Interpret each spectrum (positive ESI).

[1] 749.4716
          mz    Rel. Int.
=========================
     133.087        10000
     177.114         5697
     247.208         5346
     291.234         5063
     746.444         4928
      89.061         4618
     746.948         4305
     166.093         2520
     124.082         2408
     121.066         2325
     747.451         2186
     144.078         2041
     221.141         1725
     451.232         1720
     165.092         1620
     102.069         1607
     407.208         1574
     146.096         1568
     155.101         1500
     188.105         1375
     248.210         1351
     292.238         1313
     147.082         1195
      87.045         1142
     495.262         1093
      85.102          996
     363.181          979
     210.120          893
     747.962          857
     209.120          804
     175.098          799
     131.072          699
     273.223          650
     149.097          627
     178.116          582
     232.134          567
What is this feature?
By mass alone: 89.061 C4H9O2+, 87.045 C4H7O2+, 85.102 C6H13+. Retention 416 s.

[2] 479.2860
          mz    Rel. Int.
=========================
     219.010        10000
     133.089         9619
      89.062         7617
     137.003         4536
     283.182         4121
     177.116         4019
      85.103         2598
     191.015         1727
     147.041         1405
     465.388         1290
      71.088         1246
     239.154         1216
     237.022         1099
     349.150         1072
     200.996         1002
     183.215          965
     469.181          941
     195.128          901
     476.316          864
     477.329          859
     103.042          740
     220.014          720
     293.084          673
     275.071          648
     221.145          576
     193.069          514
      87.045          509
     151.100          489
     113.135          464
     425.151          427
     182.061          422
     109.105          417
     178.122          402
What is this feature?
By mass alone: 87.045 C4H7O2+, 85.103 C6H13+. Retention 448 s.

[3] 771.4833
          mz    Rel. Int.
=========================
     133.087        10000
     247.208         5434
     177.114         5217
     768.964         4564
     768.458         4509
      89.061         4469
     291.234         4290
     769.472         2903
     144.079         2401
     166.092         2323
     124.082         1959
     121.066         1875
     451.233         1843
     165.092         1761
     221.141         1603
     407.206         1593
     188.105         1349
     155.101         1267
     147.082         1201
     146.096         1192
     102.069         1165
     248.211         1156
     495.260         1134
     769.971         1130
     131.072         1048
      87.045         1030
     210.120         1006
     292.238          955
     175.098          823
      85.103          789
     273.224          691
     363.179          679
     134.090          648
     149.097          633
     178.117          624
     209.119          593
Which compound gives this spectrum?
By mass alone: 89.061 C4H9O2+, 87.045 C4H7O2+, 85.103 C6H13+. Retention 416 s.

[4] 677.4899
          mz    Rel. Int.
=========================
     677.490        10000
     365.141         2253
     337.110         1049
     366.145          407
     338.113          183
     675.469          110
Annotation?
Best ion formula, uncertain: C34H70NaO11+. This ion alone may not settle the call. Confidence 0.70. Retention 470 s.

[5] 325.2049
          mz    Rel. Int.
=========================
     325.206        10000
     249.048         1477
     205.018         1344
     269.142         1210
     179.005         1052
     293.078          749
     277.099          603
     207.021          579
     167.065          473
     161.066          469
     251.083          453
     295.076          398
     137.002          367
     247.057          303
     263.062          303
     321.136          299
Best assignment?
Probably not a sample metabolite as such: calcium adduct ion, CaC17H33O3+. Confidence 0.69. Retention 449 s.

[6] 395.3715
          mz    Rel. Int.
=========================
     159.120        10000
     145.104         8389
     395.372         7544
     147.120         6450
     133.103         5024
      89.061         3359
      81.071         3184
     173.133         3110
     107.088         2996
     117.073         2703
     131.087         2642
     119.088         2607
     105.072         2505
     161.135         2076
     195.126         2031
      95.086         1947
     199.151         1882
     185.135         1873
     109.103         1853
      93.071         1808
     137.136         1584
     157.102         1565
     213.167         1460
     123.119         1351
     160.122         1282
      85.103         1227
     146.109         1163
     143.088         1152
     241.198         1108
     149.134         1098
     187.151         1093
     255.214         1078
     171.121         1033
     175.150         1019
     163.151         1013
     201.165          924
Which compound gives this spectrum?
Best ion formula, uncertain: C29H47+. This scan alone may not settle the call. Some main peaks are unassigned, so the spectrum may be mixed. Retention 469 s.

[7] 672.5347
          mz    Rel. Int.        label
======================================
     133.088        10000   C6H13O3+
     177.114         5010   C8H17O4+
      89.062         4546    C4H9O2+
     672.534         3047 C34H74NO11+ (precursor)
     655.506         2169 C34H71O11+
     197.229         1774
     221.142         1519
     459.283         1466 C20H43O11+
     355.287         1120  C21H39O4+
      85.103          986
     329.311          905
     117.092          883   C6H13O2+
     656.513          840
     134.092          790
     285.282          762  C18H37O2+
     141.168          759
     127.151          662
      99.120          637
     670.372          612
      71.087          592     C5H11+
     669.424          589
     131.073          581
     198.235          570
     175.101          528
     113.136          458
     241.255          447   C16H33O+
     178.115          435
     265.170          422
     135.100          408   C6H15O3+
     163.078          405
     670.449          405
Best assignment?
Best ion formula, uncertain: C34H74NO11+. This scan alone may not settle the call. Confidence 0.71. Retention 469 s.
Ranked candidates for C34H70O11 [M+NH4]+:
0.25 CCCCCCCCCCCCCCOCCOCCOCCOCCOCCOCCOCCOCCOCCOCCO
0.10 CCCCCCCCOCCOCCOCCOCCOCCOCCOCCOCCOCCOCCOCCCCCC
0.03 CCCCCCCOCCOCCOCCOCCOCCOCCOCCOCCOCCOCCOCCCCCCC
0.62 something else

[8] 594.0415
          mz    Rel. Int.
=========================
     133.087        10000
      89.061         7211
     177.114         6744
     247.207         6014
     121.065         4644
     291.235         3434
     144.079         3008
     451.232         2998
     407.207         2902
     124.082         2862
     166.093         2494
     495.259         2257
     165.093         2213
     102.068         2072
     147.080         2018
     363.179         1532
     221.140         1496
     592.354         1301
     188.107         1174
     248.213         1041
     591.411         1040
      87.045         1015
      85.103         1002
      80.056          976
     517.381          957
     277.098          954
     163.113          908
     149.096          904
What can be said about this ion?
By mass alone: 89.061 C4H9O2+, 87.045 C4H7O2+, 85.103 C6H13+. Retention 415 s.

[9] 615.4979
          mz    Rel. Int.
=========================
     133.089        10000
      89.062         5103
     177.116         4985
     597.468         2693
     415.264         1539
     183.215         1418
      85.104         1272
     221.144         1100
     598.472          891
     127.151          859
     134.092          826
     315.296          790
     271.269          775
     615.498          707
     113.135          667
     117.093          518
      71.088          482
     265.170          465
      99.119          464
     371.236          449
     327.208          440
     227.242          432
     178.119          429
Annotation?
Best ion formula, uncertain: C37H68NaO5+. This spectrum alone may not be enough to confirm it. Some main peaks are unassigned, so the spectrum may be mixed. Retention 443 s.

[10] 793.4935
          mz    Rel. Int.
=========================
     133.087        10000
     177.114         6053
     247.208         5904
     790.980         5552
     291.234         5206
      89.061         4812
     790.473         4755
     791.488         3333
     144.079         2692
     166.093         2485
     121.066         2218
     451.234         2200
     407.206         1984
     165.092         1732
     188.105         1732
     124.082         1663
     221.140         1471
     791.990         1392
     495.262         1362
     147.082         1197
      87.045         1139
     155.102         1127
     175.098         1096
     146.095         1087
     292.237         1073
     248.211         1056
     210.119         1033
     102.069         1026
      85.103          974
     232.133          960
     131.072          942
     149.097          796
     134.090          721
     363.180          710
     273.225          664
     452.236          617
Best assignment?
By mass alone: 89.061 C4H9O2+, 87.045 C4H7O2+, 85.103 C6H13+. Retention 416 s.

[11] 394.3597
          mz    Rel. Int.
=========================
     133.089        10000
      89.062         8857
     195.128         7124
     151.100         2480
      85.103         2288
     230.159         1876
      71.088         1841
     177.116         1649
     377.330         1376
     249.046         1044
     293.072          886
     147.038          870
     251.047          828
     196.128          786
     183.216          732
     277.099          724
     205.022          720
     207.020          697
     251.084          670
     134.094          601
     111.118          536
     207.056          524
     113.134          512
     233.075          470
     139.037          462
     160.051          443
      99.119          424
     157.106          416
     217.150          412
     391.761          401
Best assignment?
By mass alone: 113.134 C8H17+, 111.118 C8H15+, 89.062 C4H9O2+, 85.103 C6H13+. Retention 453 s.

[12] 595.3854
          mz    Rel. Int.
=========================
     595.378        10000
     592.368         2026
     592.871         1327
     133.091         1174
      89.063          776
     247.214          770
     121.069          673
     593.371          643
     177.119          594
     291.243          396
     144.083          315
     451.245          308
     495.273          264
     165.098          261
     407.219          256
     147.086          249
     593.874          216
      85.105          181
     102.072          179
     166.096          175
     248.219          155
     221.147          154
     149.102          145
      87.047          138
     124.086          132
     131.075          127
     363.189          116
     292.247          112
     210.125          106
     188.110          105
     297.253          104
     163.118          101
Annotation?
Best ion formula, uncertain: C31H56NaO9+. This scan alone may not settle the call. Retention 422 s.

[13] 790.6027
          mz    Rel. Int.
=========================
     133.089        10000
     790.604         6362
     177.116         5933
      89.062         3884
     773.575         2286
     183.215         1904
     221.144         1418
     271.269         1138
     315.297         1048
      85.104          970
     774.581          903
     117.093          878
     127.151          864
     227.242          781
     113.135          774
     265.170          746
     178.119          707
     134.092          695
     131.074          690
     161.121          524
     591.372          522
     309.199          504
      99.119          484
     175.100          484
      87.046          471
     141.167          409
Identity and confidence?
Losses from the precursor: NH3 to 773.575. By mass alone: 113.135 C8H17+. Retention 445 s.

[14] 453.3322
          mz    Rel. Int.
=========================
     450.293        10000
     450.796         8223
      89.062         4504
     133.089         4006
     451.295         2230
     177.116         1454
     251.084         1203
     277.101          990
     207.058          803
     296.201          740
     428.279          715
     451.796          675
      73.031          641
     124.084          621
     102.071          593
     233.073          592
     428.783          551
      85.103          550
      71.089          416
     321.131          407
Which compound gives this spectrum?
By mass alone: 89.062 C4H9O2+, 85.103 C6H13+. Retention 443 s.

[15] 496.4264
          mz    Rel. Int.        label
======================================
     133.088        10000
      89.062         8774
     283.177         4709  C12H27O7+
     177.115         3987
     494.573         3887
     239.150         1725  C10H23O6+
     479.401         1188
     197.227         1036    C14H29+
     195.129         1010
     493.346         1010
      85.103          992
     134.091          974
     480.408          930
     131.087          920    C10H11+
     459.304          876
     125.137          858
     284.182          858
     117.094          822
     345.241          822
     251.083          813
      83.088          795
     261.117          786
     111.119          768
      71.088          751
     429.340          715
     255.237          688
     151.076          679   C9H11O2+
What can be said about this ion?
Best ion formula, uncertain: C26H58NO7+. This scan alone may not settle the call. Confidence 0.88. Retention 468 s.

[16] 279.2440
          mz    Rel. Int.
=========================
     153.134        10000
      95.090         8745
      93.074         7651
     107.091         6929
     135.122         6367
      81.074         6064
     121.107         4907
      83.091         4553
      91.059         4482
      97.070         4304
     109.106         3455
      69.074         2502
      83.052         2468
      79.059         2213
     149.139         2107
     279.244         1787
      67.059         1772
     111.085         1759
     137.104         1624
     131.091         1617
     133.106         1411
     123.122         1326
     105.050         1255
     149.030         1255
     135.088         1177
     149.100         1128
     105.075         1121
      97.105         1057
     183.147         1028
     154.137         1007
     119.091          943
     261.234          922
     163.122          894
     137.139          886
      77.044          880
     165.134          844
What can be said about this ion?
No annotation. Retention 428 s.

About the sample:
Organism or sample type: Homo sapiens
Acquired on: maXis
Preparation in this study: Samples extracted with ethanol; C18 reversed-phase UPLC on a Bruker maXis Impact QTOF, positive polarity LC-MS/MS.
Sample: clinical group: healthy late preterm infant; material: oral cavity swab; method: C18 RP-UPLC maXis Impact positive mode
